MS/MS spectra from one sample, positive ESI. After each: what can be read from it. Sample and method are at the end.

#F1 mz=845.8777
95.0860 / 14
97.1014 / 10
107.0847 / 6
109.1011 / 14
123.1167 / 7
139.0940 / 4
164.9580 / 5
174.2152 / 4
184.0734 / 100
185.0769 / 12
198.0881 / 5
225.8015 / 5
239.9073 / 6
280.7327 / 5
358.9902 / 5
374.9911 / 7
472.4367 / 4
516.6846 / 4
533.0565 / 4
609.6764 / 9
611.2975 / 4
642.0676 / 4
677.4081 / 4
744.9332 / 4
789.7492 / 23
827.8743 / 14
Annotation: By mass alone: 123.1167 C9H15+, 109.1011 C8H13+, 97.1014 C7H13+, 95.0860 C7H11+. Retention 71.9 min.

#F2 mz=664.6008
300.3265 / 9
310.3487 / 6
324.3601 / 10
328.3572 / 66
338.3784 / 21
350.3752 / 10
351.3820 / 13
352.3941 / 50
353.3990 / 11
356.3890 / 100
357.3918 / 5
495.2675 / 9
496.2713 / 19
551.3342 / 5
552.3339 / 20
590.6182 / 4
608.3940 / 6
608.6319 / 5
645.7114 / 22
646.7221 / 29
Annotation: Tentative composition C45H78NO2+. Retention 72.1 min.
Peaks: 356.3890 = C23H50NO+ | 352.3941 = C24H50N+ | 338.3784 = C23H48N+ | 328.3572 = C21H46NO+ | 310.3487 = C21H44N+ | 300.3265 = C19H42NO+

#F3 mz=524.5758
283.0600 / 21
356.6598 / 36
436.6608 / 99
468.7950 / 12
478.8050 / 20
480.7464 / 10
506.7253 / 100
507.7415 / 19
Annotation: The ion is C35H74NO+. A better scan would help confirm this. Retention 71.8 min.

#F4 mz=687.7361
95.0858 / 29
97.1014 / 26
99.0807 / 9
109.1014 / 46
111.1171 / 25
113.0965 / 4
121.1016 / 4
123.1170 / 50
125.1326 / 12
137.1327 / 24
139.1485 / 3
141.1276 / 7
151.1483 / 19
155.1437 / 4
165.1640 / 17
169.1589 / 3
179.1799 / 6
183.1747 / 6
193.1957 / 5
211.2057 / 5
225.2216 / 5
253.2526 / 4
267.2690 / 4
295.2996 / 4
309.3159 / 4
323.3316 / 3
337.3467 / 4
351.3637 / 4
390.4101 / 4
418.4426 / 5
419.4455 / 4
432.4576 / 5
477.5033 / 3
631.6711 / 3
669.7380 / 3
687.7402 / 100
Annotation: By mass alone: 165.1640 C12H21+, 155.1437 C10H19O+, 151.1483 C11H19+, 139.1485 C10H19+, 137.1327 C10H17+, 125.1326 C9H17+, 123.1170 C9H15+, 121.1016 C9H13+, 111.1171 C8H15+, 109.1014 C8H13+, 97.1014 C7H13+, 95.0858 C7H11+. Candidate ion formulas, none certain: C48H95O+ (91% of fragment height). Retention 71.9 min.

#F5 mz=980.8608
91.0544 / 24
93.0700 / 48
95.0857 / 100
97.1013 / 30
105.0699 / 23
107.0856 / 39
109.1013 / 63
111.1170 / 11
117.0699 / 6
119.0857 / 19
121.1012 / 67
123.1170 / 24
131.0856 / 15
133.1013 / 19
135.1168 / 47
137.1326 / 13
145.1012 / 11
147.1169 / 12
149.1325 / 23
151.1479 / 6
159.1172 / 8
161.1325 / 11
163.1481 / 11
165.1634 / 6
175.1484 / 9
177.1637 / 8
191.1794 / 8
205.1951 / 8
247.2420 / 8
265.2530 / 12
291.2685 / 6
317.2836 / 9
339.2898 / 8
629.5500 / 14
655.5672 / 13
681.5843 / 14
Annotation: Tentative composition C63H114NO6+. Retention 71.9 min.
Peaks: 681.5843 = C45H77O4+ | 655.5672 = C43H75O4+ | 629.5500 = C41H73O4+ | 339.2898 = C21H39O3+ | 317.2836 = C22H37O+ | 291.2685 = C20H35O+ | 265.2530 = C18H33O+ | 247.2420 = C18H31+ | 205.1951 = C15H25+ | 191.1794 = C14H23+ | 177.1637 = C13H21+ | 175.1484 = C13H19+ | 165.1634 = C12H21+ | 163.1481 = C12H19+ | 161.1325 = C12H17+ | 159.1172 = C12H15+ | 151.1479 = C11H19+ | 149.1325 = C11H17+ | 147.1169 = C11H15+ | 145.1012 = C11H13+ | 137.1326 = C10H17+ | 135.1168 = C10H15+ | 133.1013 = C10H13+ | 131.0856 = C10H11+ | 123.1170 = C9H15+ | 121.1012 = C9H13+ | 119.0857 = C9H11+ | 117.0699 = C9H9+ | 111.1170 = C8H15+ | 109.1013 = C8H13+ | 107.0856 = C8H11+ | 105.0699 = C8H9+ | 97.1013 = C7H13+ | 95.0857 = C7H11+ | 93.0700 = C7H9+ | 91.0544 = C7H7+

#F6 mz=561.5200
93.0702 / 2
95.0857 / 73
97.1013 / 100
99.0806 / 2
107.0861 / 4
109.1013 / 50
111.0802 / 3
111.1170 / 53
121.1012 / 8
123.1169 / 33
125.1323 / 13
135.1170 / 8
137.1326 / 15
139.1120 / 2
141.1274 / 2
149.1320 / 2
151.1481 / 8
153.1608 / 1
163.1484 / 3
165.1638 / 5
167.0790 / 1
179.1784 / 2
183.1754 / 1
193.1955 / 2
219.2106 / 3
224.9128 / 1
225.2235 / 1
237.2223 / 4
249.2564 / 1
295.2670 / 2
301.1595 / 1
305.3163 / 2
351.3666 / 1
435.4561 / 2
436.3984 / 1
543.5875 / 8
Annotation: By mass alone: 165.1638 C12H21+, 151.1481 C11H19+, 137.1326 C10H17+, 135.1170 C10H15+, 125.1323 C9H17+, 123.1169 C9H15+, 121.1012 C9H13+, 111.1170 C8H15+, 109.1013 C8H13+, 97.1013 C7H13+, 95.0857 C7H11+. Candidate ion formulas, none certain: C32H69N2O5+ (94% of fragment height); C37H69O3+ (94% of fragment height). Retention 72.0 min.

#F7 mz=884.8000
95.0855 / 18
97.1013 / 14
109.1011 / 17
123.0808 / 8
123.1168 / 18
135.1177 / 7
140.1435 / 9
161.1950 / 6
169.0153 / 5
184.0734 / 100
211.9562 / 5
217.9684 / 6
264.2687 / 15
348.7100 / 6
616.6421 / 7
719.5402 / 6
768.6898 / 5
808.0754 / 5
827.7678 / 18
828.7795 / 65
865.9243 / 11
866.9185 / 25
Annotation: By mass alone: 140.1435 C9H18N+, 135.1177 C10H15+, 123.1168 C9H15+, 109.1011 C8H13+, 97.1013 C7H13+, 95.0855 C7H11+. Retention 71.8 min.

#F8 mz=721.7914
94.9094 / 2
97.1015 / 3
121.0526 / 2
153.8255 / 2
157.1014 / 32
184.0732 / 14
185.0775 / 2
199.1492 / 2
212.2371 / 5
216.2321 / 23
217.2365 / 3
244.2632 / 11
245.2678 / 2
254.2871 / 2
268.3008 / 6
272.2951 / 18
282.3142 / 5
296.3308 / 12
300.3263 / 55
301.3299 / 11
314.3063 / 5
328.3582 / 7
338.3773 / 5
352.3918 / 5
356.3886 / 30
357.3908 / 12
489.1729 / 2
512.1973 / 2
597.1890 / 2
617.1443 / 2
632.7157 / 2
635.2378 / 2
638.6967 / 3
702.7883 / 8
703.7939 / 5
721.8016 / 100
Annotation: By mass alone: 157.1014 C12H13+, 97.1015 C7H13+. Candidate ion formulas, none certain: C48H101N2O+ (71% of fragment height). Retention 72.0 min.

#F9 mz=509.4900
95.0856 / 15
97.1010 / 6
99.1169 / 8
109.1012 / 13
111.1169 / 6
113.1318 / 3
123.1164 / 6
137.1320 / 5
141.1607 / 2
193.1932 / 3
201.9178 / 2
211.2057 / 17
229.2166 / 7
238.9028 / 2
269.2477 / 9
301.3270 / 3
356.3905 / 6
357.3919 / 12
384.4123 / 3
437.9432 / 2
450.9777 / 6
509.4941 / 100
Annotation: Tentative composition C33H65O3+. Retention 71.9 min.
Peaks: 509.4941 = C33H65O3+ (precursor) | 269.2477 = C17H33O2+ | 229.2166 = C14H29O2+ | 211.2057 = C14H27O+ | 137.1320 = C10H17+ | 123.1164 = C9H15+ | 113.1318 = C8H17+ | 111.1169 = C8H15+ | 109.1012 = C8H13+ | 99.1169 = C7H15+ | 97.1010 = C7H13+ | 95.0856 = C7H11+

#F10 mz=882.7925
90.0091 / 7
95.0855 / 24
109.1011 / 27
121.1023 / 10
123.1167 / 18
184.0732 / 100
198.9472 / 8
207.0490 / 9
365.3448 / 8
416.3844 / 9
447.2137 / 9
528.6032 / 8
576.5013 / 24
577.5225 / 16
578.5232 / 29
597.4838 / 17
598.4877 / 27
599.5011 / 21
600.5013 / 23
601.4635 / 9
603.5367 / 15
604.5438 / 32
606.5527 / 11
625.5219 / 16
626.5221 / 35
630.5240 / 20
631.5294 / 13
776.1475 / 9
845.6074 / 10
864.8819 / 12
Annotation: By mass alone: 123.1167 C9H15+, 121.1023 C9H13+, 109.1011 C8H13+, 95.0855 C7H11+. Retention 71.8 min.

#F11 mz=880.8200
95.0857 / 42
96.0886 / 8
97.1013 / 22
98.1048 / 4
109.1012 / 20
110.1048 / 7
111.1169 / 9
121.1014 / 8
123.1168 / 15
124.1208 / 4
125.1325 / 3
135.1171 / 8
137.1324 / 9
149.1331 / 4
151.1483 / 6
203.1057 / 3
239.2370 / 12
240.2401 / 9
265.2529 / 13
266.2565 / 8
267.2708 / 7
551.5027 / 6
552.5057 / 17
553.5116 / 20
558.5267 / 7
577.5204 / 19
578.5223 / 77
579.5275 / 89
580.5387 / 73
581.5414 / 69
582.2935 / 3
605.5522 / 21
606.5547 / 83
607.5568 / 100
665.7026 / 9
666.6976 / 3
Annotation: By mass alone: 151.1483 C11H19+, 137.1324 C10H17+, 135.1171 C10H15+, 123.1168 C9H15+, 121.1014 C9H13+, 111.1169 C8H15+, 109.1012 C8H13+, 97.1013 C7H13+, 95.0857 C7H11+. Retention 72.1 min.

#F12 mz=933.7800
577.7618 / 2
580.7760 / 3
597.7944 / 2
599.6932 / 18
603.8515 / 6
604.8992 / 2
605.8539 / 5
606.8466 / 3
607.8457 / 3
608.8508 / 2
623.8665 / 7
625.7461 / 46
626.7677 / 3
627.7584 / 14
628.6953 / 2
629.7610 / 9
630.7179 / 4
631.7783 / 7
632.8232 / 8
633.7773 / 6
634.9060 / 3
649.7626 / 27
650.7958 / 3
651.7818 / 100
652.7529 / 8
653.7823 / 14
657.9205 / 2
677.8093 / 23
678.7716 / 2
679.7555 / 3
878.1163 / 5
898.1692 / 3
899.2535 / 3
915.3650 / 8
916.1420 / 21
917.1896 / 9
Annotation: Tentative composition C59H106NaO6+. Another ion of the same compound would help confirm this. Retention 71.8 min.

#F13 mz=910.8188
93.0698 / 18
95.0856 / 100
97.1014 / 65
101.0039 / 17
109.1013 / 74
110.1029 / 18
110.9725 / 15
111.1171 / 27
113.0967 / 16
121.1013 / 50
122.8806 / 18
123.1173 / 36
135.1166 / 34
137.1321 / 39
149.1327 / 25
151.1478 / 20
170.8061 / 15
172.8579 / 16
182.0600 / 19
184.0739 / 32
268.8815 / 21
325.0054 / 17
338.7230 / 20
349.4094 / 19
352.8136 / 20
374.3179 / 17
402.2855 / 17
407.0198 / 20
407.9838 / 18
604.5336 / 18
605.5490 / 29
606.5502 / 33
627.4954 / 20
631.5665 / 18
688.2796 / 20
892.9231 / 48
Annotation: By mass alone: 151.1478 C11H19+, 149.1327 C11H17+, 137.1321 C10H17+, 135.1166 C10H15+, 123.1173 C9H15+, 121.1013 C9H13+, 113.0967 C7H13O+, 111.1171 C8H15+, 109.1013 C8H13+, 97.1014 C7H13+, 95.0856 C7H11+, 93.0698 C7H9+. Retention 72.0 min.

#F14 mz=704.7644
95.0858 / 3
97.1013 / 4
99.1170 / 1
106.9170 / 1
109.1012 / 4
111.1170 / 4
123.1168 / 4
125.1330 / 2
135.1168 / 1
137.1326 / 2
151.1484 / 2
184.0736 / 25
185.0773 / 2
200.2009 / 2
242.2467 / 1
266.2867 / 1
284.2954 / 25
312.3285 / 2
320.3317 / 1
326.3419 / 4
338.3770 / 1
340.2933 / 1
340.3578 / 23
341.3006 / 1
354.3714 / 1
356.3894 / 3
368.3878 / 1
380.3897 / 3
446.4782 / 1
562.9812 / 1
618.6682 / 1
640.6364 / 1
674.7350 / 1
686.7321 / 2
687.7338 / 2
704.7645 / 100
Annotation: By mass alone: 151.1484 C11H19+, 137.1326 C10H17+, 125.1330 C9H17+, 123.1168 C9H15+, 111.1170 C8H15+, 109.1012 C8H13+, 97.1013 C7H13+, 95.0858 C7H11+. Retention 72.0 min.

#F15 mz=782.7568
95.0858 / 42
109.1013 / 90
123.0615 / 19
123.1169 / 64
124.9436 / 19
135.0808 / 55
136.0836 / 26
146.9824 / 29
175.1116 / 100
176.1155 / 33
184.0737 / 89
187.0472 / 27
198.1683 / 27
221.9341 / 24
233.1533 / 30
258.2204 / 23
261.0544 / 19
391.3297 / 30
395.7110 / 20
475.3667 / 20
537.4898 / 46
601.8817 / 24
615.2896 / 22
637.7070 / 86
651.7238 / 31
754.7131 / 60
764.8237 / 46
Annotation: By mass alone: 123.1169 C9H15+, 109.1013 C8H13+, 95.0858 C7H11+. Retention 71.9 min.

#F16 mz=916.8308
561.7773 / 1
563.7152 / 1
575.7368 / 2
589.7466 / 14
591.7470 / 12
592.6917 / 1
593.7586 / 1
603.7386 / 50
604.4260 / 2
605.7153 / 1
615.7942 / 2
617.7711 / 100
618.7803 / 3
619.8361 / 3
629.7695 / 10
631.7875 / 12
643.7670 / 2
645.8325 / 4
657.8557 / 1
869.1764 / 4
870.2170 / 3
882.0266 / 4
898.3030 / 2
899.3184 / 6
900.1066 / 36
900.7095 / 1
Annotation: Tentative composition C58H110NO6+. Retention 71.8 min.

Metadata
Source: Homo sapiens
MS platform: LTQ Orbitrap Velos
Preparation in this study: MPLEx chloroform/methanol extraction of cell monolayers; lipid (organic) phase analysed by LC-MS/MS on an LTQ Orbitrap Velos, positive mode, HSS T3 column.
Time: 24 h
Treatment: mock infection
Method: lipidomics LC-MS/MS positive mode, HSS T3 column, LTQ Orbitrap Velos
Material: primary human airway epithelial cells
Study: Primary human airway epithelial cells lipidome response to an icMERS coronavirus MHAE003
